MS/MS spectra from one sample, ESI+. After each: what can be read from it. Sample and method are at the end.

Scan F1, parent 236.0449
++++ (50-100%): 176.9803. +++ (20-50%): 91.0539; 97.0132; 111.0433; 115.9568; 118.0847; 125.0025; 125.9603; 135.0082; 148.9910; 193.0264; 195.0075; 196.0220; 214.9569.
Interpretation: Formula: undetermined. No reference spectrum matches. RT = 240 s

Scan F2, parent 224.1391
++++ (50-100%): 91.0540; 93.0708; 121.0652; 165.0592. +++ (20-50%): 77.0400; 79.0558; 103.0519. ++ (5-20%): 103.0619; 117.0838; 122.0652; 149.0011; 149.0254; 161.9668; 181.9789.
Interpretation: Small ions: 93.0708 C7H9+, 79.0558 C6H7+. Formula: undetermined. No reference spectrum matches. RT = 246 s

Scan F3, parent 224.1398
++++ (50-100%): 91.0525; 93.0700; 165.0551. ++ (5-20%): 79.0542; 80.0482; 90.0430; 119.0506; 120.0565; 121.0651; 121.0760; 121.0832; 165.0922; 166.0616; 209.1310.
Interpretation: Tentative formulas, best first: C11H18N3O2+, score 0.10. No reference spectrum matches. RT = 262 s

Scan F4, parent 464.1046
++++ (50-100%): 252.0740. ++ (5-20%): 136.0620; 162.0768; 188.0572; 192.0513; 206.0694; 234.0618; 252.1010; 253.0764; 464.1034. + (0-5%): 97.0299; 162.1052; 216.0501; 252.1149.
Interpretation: Tentative formulas, best first: C21H22NO9S+, score 0.24. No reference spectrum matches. RT = 299 s

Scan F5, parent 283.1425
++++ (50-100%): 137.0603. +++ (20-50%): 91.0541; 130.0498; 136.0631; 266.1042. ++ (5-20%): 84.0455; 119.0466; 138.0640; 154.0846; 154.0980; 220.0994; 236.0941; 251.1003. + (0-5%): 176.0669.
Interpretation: Likely formula C17H18N2O2 ([M+H]+, ion C17H19N2O2+). Estimated probability 0.79. RT = 313 s.
Peaks:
m/z 84.0455 C4H6NO+
m/z 91.0541 C7H7+
m/z 137.0603 C8H9O2+
m/z 154.0846 C8H12NO2+
Chance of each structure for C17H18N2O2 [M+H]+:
Oc1ccc(CCNCc2c[nH]c3ccccc23)cc1O 10%
none of these 90%

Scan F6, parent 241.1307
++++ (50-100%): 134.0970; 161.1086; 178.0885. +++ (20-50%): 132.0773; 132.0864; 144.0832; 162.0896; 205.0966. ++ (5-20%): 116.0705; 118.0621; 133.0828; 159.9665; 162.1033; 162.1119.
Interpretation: Small ions: 116.0705 C5H10NO2+. Tentative formulas, best first: C10H17N4O3+, score 0.17. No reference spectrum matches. RT = 328 s

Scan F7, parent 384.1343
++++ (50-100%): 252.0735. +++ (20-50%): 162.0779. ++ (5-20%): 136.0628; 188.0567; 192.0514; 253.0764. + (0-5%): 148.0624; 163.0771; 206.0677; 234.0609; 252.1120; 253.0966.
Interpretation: Formula: undetermined. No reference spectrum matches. RT = 349 s

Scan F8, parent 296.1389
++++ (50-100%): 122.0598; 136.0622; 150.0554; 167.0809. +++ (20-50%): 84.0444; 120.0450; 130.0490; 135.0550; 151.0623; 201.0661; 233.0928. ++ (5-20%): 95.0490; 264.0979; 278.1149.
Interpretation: Formula: undetermined. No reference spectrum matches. RT = 372 s

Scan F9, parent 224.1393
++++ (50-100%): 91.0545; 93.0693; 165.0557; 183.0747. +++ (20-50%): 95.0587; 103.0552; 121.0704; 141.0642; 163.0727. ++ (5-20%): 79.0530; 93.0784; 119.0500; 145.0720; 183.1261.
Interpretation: Formula: undetermined. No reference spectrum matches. RT = 399 s

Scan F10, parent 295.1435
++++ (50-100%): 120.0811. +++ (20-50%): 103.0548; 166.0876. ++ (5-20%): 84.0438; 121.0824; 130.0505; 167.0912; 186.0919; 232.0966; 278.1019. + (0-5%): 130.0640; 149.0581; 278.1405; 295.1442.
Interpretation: Tentative formulas, best first: C13H19N4O4+, score 0.09. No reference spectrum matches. RT = 400 s

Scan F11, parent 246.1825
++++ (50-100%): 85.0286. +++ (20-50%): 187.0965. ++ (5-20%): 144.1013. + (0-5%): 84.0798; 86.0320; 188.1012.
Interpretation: Tentative formulas, best first: C11H24N3O3+, score 0.45. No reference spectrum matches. RT = 411 s

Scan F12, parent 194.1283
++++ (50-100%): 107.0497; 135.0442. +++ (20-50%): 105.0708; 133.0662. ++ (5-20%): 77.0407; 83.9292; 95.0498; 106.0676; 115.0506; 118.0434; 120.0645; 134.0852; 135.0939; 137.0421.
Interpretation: Formula: undetermined. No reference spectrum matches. RT = 441 s

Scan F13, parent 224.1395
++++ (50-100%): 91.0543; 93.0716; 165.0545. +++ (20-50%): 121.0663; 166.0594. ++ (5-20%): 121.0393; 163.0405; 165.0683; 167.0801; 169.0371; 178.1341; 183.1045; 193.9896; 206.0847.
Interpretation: Small ions: 93.0716 C7H9+. Tentative formulas, best first: C11H18N3O2+, score 0.26. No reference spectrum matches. RT = 447 s

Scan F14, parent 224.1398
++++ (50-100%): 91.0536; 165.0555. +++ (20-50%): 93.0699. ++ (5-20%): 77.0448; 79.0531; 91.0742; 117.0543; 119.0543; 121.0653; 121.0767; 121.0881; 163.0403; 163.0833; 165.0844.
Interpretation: Small ions: 91.0742 C4H11O2+. Formula: undetermined. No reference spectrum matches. RT = 453 s

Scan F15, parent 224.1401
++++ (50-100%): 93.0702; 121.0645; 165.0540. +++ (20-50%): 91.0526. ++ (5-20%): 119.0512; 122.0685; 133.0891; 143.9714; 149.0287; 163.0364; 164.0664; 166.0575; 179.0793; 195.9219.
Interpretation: Tentative formulas, best first: C11H18N3O2+, score 0.21. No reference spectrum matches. RT = 458 s
